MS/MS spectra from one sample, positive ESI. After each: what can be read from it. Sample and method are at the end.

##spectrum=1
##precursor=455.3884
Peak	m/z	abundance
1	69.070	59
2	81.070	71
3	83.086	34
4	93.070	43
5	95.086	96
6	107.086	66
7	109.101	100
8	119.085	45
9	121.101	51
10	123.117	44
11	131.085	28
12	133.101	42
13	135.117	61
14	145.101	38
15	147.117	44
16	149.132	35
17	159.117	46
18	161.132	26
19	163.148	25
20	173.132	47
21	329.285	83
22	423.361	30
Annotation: Neutral losses: CH4O to 423.361. Fragments with one fitting formula: 173.132 C13H17+, 163.148 C12H19+, 161.132 C12H17+, 159.117 C12H15+, 149.132 C11H17+, 145.101 C11H13+, 131.085 C10H11+, 123.117 C9H15+, 119.085 C9H11+, 109.101 C8H13+, 107.086 C8H11+, 95.086 C7H11+, 93.070 C7H9+, 83.086 C6H11+, 81.070 C6H9+, 69.070 C5H9+. tR 8.4 min.

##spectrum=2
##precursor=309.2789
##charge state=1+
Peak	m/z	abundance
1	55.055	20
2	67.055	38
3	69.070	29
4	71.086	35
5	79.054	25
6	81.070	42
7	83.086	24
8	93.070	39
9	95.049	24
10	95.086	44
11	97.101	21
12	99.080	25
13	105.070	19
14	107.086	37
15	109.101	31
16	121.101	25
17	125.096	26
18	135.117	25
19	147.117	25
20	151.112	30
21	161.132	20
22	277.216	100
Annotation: Composition C20H37O2+; not identified further. tR 8.6 min.
Peak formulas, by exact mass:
161.132 C12H17+ (C8H20O2 lost)
151.112 C10H15O+ (C10H22O lost)
125.096 C8H13O+ (C12H24O lost)
109.101 C8H13+
107.086 C8H11+
105.070 C8H9+
99.080 C6H11O+
97.101 C7H13+
95.086 C7H11+
95.049 C6H7O+
93.070 C7H9+
83.086 C6H11+
81.070 C6H9+
79.054 C6H7+
71.086 C5H11+
69.070 C5H9+
67.055 C5H7+
55.055 C4H7+

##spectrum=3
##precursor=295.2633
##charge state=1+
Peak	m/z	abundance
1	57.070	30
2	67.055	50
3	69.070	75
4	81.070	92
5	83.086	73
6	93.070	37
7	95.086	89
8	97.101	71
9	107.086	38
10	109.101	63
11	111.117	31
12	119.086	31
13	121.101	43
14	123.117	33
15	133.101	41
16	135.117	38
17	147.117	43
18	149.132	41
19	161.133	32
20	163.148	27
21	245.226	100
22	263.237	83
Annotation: Tentatively the lipid FA 18:1;O methyl ester (C19H36O3, [M+H-H2O]+). tR 7.5 min.
Peak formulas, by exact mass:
263.237 C18H31O+ (CH4O lost)
245.226 C18H29+ (CH6O2 lost)
163.148 C12H19+ (C7H16O2 lost)
161.133 C12H17+ (C7H18O2 lost)
149.132 C11H17+ (C8H18O2 lost)
123.117 C9H15+ (C10H20O2 lost)
119.086 C9H11+ (C10H24O2 lost)
111.117 C8H15+ (C11H20O2 lost)
109.101 C8H13+ (C11H22O2 lost)
107.086 C8H11+ (C11H24O2 lost)
97.101 C7H13+ (C12H22O2 lost)
95.086 C7H11+
93.070 C7H9+
83.086 C6H11+
81.070 C6H9+
69.070 C5H9+
67.055 C5H7+
57.070 C4H9+

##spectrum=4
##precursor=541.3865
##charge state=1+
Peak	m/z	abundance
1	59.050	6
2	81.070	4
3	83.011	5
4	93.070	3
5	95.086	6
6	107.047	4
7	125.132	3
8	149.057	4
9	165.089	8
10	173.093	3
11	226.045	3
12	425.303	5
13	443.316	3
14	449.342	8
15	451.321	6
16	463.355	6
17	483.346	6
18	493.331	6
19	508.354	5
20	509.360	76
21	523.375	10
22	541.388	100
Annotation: Best ion formula, uncertain: C32H54NaO5+. tR 8.3 min.
Peak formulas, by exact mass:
541.388 precursor
523.375 C32H52NaO4+ (H2O lost)
509.360 C31H50NaO4+ (CH4O lost)
463.355 C30H48NaO2+ (C2H6O3 lost)
449.342 C31H45O2+ (CH9NaO3 lost)
425.303 C26H42NaO3+ (C6H12O2 lost)
165.089 C8H14NaO2+
149.057 C7H10NaO2+
107.047 C5H8NaO+
95.086 C7H11+
83.011 C2H4NaO2+
81.070 C6H9+
59.050 C3H7O+

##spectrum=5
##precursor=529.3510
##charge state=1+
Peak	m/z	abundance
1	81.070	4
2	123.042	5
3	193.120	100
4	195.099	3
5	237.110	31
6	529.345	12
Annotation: Formula candidates: C30H50NaO6+ 0.09. tR 8.3 min.

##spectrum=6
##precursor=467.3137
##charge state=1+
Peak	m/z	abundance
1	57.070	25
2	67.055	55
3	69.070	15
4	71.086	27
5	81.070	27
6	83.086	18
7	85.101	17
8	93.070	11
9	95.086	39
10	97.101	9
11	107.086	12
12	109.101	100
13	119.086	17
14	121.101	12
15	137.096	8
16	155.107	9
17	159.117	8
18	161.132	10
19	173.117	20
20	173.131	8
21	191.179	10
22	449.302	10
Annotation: Best ion formula, uncertain: C28H44NaO4+. tR 7.9 min.
Peak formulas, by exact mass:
449.302 C28H42NaO3+ (H2O lost)
191.179 C14H23+
173.117 C9H17O3+
161.132 C12H17+
159.117 C12H15+
155.107 C9H15O2+
137.096 C9H13O+
119.086 C9H11+
109.101 C8H13+
107.086 C8H11+
97.101 C7H13+
95.086 C7H11+
93.070 C7H9+
85.101 C6H13+
83.086 C6H11+
81.070 C6H9+
71.086 C5H11+
69.070 C5H9+
67.055 C5H7+
57.070 C4H9+

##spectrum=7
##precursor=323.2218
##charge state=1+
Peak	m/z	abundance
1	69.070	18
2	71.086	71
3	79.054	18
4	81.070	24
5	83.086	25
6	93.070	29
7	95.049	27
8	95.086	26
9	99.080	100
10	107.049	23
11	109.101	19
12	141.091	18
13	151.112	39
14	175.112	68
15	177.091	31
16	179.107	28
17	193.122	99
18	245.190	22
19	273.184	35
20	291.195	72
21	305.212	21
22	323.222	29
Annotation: Tentatively the lipid FA 18:4;O2 methyl ester (C19H30O4, [M+H]+). tR 8.4 min.
Peak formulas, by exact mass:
323.222 precursor
305.212 C19H29O3+ (H2O lost)
291.195 C18H27O3+ (CH4O lost)
273.184 C18H25O2+ (CH6O2 lost)
245.190 C17H25O+ (C2H6O3 lost)
193.122 C12H17O2+ (C7H14O2 lost)
179.107 C11H15O2+ (C8H16O2 lost)
177.091 C11H13O2+ (C8H18O2 lost)
175.112 C12H15O+ (C7H16O3 lost)
151.112 C10H15O+ (C9H16O3 lost)
141.091 C8H13O2+ (C11H18O2 lost)
109.101 C8H13+
107.049 C7H7O+
99.080 C6H11O+
95.086 C7H11+
95.049 C6H7O+
93.070 C7H9+
83.086 C6H11+
81.070 C6H9+
79.054 C6H7+
71.086 C5H11+
69.070 C5H9+

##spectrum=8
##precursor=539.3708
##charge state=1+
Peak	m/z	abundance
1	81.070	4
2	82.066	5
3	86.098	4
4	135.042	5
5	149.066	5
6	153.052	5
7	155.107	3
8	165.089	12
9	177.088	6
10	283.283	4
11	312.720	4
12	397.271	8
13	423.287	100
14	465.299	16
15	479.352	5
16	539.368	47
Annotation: Best ion formula, uncertain: C32H52NaO5+. tR 8.7 min.
Peak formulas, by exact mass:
539.368 precursor
479.352 C32H47O3+ (H5NaO2 lost)
465.299 C28H42NaO4+ (C4H10O lost)
423.287 C26H40NaO3+ (C6H12O2 lost)
397.271 C24H38NaO3+ (C8H14O2 lost)
177.088 C9H14NaO2+
165.089 C8H14NaO2+
153.052 C6H10NaO3+
135.042 C6H8NaO2+

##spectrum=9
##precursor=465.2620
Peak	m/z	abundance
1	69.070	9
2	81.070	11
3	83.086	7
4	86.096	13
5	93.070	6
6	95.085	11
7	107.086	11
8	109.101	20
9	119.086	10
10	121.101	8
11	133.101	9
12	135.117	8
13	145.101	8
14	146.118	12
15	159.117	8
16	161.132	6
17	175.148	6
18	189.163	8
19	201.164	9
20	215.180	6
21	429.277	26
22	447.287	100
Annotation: Fragments with one fitting formula: 161.132 C12H17+, 159.117 C12H15+, 145.101 C11H13+, 119.086 C9H11+, 109.101 C8H13+, 107.086 C8H11+, 95.085 C7H11+, 93.070 C7H9+, 86.096 C5H12N+, 83.086 C6H11+, 81.070 C6H9+, 69.070 C5H9+. tR 8.0 min.

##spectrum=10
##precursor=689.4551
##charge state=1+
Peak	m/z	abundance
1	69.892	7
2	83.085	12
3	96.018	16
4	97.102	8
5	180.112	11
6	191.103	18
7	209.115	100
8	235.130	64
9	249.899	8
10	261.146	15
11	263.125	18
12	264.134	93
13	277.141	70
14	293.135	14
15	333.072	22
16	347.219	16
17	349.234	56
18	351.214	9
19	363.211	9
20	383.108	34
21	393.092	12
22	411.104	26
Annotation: Fragments with one fitting formula: 97.102 C7H13+, 83.085 C6H11+. tR 8.8 min.

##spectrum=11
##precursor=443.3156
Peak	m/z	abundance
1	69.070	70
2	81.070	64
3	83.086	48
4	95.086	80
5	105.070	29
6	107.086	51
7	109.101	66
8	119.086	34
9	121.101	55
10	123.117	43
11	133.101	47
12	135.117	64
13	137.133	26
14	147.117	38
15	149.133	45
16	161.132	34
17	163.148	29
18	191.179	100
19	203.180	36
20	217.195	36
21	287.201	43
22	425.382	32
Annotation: Composition C28H43O4+; not identified further. A better scan would help confirm this. tR 8.3 min.
Peak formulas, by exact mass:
287.201 C19H27O2+ (C9H16O2 lost)
217.195 C16H25+
203.180 C15H23+
191.179 C14H23+
163.148 C12H19+
161.132 C12H17+
149.133 C11H17+
137.133 C10H17+
123.117 C9H15+
119.086 C9H11+
109.101 C8H13+
107.086 C8H11+
105.070 C8H9+
95.086 C7H11+
83.086 C6H11+
81.070 C6H9+
69.070 C5H9+

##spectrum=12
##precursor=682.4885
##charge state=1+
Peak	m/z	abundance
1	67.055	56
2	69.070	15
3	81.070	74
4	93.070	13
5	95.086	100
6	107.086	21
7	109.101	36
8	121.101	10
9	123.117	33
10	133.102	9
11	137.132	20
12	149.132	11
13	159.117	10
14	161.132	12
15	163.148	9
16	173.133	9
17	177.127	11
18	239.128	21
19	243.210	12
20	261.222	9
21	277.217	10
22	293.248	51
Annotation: Best ion formula, uncertain: C38H68NO9+. tR 9.1 min.
Peak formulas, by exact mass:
293.248 C19H33O2+
277.217 C18H29O2+
261.222 C18H29O+
243.210 C18H27+
239.128 C13H19O4+
177.127 C12H17O+
173.133 C13H17+
163.148 C12H19+
161.132 C12H17+
159.117 C12H15+
149.132 C11H17+
137.132 C10H17+
123.117 C9H15+
109.101 C8H13+
107.086 C8H11+
95.086 C7H11+
93.070 C7H9+
81.070 C6H9+
69.070 C5H9+
67.055 C5H7+

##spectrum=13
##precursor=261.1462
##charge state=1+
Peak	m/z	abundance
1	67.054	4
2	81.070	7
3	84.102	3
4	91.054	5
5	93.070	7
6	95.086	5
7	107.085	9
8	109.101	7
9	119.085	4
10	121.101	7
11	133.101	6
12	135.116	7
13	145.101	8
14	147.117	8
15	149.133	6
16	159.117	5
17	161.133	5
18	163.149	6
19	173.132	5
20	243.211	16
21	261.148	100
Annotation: Fragments with one fitting formula: 163.149 C12H19+, 161.133 C12H17+, 149.133 C11H17+, 145.101 C11H13+, 119.085 C9H11+, 109.101 C8H13+, 107.085 C8H11+, 95.086 C7H11+, 93.070 C7H9+, 91.054 C7H7+, 81.070 C6H9+, 67.054 C5H7+. tR 9.0 min.

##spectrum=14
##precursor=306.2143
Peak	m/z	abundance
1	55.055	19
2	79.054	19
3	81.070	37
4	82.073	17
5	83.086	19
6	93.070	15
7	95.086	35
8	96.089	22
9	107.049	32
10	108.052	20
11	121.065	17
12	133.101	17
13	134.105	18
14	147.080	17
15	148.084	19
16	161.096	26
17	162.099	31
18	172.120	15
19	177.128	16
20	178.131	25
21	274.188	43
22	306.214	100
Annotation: Best ion formula, uncertain: C19H29O3+. The selected precursor is its M+1 isotope peak. tR 7.4 min.

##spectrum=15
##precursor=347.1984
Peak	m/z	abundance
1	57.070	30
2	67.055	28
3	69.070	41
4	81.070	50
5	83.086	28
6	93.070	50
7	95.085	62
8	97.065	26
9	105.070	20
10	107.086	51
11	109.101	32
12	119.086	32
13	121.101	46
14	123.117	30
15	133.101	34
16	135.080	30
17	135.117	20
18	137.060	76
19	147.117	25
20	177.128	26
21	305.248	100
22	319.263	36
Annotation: Fragments with one fitting formula: 135.080 C9H11O+, 123.117 C9H15+, 119.086 C9H11+, 109.101 C8H13+, 107.086 C8H11+, 105.070 C8H9+, 97.065 C6H9O+, 95.085 C7H11+, 93.070 C7H9+, 83.086 C6H11+, 81.070 C6H9+, 69.070 C5H9+, 67.055 C5H7+, 57.070 C4H9+. tR 7.6 min.

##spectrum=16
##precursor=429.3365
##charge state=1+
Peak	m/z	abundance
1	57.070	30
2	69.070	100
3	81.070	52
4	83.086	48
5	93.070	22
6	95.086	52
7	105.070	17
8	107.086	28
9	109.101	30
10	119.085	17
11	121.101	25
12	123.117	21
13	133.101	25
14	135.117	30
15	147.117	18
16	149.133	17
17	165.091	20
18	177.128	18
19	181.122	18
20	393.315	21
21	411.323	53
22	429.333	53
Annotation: Neutral losses: 2 H2O to 393.315. Fragments with one fitting formula: 149.133 C11H17+, 123.117 C9H15+, 119.085 C9H11+, 109.101 C8H13+, 107.086 C8H11+, 105.070 C8H9+, 95.086 C7H11+, 93.070 C7H9+, 83.086 C6H11+, 81.070 C6H9+, 69.070 C5H9+, 57.070 C4H9+. tR 8.8 min.

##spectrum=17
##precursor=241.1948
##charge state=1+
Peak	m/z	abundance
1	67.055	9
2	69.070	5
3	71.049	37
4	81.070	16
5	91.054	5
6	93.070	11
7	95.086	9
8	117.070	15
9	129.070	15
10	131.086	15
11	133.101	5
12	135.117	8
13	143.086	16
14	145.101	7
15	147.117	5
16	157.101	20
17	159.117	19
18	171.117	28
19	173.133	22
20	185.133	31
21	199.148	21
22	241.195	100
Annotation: Best ion formula, uncertain: C18H25+. tR 7.5 min.
Peak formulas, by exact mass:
241.195 precursor
199.148 C15H19+ (C3H6 lost)
185.133 C14H17+ (C4H8 lost)
173.133 C13H17+ (C5H8 lost)
171.117 C13H15+ (C5H10 lost)
159.117 C12H15+ (C6H10 lost)
157.101 C12H13+ (C6H12 lost)
145.101 C11H13+ (C7H12 lost)
143.086 C11H11+ (C7H14 lost)
131.086 C10H11+ (C8H14 lost)
129.070 C10H9+ (C8H16 lost)
117.070 C9H9+ (C9H16 lost)
95.086 C7H11+ (C11H14 lost)
93.070 C7H9+ (C11H16 lost)
91.054 C7H7+ (C11H18 lost)
81.070 C6H9+ (C12H16 lost)
69.070 C5H9+ (C13H16 lost)
67.055 C5H7+ (C13H18 lost)

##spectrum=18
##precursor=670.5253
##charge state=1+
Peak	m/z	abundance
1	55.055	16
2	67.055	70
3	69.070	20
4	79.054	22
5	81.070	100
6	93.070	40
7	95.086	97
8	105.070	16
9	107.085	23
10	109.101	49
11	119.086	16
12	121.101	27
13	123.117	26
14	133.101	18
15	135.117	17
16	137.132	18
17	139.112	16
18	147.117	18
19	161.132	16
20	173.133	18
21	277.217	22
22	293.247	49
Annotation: Likely formula C38H68O8 ([M+NH4]+, ion C38H72NO8+). tR 9.0 min.
Peak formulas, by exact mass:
293.247 C19H33O2+
277.217 C18H29O2+
173.133 C13H17+
161.132 C12H17+
139.112 C9H15O+
137.132 C10H17+
123.117 C9H15+
119.086 C9H11+
109.101 C8H13+
107.085 C8H11+
105.070 C8H9+
95.086 C7H11+
93.070 C7H9+
81.070 C6H9+
79.054 C6H7+
69.070 C5H9+
67.055 C5H7+
55.055 C4H7+

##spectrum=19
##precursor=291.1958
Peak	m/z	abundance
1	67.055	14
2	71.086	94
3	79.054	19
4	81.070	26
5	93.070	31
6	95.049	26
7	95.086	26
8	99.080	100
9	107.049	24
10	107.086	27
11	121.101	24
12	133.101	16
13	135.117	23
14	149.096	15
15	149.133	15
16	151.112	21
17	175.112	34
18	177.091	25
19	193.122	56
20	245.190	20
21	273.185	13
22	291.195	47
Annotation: Tentatively the lipid FA 18:4;O2 (C18H28O4, [M+H-H2O]+). tR 8.3 min.
Peak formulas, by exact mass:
291.195 precursor
273.185 C18H25O2+ (H2O lost)
245.190 C17H25O+ (CH2O2 lost)
193.122 C12H17O2+ (C6H10O lost)
177.091 C11H13O2+ (C7H14O lost)
175.112 C12H15O+ (C6H12O2 lost)
151.112 C10H15O+ (C8H12O2 lost)
149.133 C11H17+ (C7H10O3 lost)
149.096 C10H13O+ (C8H14O2 lost)
107.086 C8H11+ (C10H16O3 lost)
107.049 C7H7O+ (C11H20O2 lost)
99.080 C6H11O+ (C12H16O2 lost)
95.086 C7H11+ (C11H16O3 lost)
95.049 C6H7O+ (C12H20O2 lost)
93.070 C7H9+ (C11H18O3 lost)
81.070 C6H9+
79.054 C6H7+
71.086 C5H11+
67.055 C5H7+

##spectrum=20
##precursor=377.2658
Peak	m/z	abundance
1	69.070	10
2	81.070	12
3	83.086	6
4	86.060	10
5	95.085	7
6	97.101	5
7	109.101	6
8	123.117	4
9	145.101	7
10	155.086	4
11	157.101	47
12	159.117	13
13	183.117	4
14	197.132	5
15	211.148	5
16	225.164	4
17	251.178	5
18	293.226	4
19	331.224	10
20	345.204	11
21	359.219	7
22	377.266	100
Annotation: Neutral losses: C2H6O to 331.224. Fragments with one fitting formula: 159.117 C12H15+, 157.101 C12H13+, 155.086 C12H11+, 145.101 C11H13+, 123.117 C9H15+, 109.101 C8H13+, 97.101 C7H13+, 95.085 C7H11+, 86.060 C4H8NO+, 83.086 C6H11+, 81.070 C6H9+, 69.070 C5H9+. tR 7.4 min.

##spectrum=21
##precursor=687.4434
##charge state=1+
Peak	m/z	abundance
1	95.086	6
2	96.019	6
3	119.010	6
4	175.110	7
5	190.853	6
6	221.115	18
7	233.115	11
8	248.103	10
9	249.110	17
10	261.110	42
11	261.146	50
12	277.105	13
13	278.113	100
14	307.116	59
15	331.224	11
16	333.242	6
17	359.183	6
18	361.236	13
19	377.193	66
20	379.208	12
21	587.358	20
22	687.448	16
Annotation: Fragments with one fitting formula: 95.086 C7H11+. Formula candidates: C38H64NaO9+ 0.23. tR 8.9 min.

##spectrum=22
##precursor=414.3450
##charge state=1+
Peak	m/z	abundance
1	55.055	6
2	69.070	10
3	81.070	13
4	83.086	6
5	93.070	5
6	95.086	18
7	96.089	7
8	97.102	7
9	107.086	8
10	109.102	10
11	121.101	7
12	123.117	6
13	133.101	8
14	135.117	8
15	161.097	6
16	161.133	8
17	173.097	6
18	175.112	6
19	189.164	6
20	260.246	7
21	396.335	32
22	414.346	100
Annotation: Composition C28H45O2+; not identified further. Class: Steroids and steroid derivatives. The selected precursor is its M+1 isotope peak. tR 8.1 min.

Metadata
Source given for the study: environmental samples
Acquired on: Q Exactive
Method: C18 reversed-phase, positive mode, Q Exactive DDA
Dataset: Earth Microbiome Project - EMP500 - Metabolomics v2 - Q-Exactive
